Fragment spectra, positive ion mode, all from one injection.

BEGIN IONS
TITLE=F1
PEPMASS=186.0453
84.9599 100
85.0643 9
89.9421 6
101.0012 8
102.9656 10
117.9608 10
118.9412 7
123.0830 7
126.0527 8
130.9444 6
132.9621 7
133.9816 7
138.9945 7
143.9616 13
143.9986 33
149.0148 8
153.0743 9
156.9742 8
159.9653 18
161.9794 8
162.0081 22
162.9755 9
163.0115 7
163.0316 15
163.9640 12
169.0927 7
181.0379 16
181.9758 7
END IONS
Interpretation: Precursor loses C3H6 to 143.9986. No formula scored well. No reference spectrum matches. Retention time: 98 s.

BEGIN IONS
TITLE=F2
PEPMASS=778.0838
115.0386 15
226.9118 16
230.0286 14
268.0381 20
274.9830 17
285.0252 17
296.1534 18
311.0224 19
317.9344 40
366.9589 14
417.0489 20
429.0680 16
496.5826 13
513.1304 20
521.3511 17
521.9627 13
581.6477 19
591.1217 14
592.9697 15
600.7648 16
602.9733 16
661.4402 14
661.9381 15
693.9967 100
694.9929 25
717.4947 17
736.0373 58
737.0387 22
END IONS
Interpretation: Precursor loses C3H6 to 736.0373. Fragments with one fitting formula: 115.0386 C5H7O3+. No formula scored well. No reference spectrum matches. Retention time: 214 s.

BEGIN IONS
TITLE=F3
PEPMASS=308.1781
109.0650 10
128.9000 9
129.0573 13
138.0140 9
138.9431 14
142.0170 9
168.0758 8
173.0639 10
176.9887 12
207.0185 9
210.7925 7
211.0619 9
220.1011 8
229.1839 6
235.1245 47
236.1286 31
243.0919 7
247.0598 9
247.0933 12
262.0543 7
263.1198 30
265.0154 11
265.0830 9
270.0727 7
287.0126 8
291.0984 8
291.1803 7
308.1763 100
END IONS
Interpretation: Precursor loses C2H7N to 263.1198. Fragments with one fitting formula: 109.0650 C7H9O+. No formula scored well. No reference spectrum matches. Retention time: 218 s.

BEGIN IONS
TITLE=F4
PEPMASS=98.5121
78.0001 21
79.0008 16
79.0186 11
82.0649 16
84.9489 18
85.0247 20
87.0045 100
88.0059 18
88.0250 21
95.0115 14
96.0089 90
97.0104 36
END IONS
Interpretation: No formula scored well. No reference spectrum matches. Retention time: 434 s.

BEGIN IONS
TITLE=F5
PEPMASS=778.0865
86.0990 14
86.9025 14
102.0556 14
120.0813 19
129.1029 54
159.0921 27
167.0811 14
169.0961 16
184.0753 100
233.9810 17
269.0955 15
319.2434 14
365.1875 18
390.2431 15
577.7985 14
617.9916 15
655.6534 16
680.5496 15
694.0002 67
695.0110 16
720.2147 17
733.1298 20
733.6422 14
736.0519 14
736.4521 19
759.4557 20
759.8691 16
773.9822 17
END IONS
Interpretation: Fragments with one fitting formula: 129.1029 C6H13N2O+, 120.0813 C8H10N+, 102.0556 C4H8NO2+. Commonly read as 120.0813 (phenylalanine immonium), though other structures fit. No formula scored well. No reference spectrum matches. Retention time: 466 s.

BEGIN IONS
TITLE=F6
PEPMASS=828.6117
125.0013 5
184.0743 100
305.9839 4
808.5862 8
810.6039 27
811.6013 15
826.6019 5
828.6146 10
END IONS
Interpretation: Ion formula probably C46H87NO9P+. Another ion of the same compound would help confirm this. Retention time: 561 s.

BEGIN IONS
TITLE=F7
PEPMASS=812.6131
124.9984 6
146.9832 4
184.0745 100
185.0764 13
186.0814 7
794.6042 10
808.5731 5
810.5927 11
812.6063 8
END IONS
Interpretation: Ion formula probably C46H87NO8P+. Retention time: 597 s.

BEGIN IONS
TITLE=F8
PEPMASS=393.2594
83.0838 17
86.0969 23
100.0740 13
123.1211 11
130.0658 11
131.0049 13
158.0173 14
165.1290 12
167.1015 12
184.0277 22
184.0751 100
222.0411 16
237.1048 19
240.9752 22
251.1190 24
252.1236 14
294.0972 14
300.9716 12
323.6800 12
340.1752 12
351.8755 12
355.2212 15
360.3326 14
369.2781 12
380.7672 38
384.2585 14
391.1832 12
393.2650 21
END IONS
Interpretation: Fragments with one fitting formula: 130.0658 C9H8N+, 86.0969 C5H12N+. No formula scored well. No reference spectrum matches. Retention time: 623 s.

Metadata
Species: Homo sapiens
Instrument: maXis 4G
Preparation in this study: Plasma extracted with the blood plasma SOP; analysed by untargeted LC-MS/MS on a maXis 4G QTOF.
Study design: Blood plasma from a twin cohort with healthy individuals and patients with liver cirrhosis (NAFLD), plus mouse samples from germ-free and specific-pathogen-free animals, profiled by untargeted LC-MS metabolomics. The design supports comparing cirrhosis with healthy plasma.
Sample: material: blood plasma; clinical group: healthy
Study: Nobel twin study blood plasma
Keywords: blood, serum, twins, NAFLD, Cirrhosis
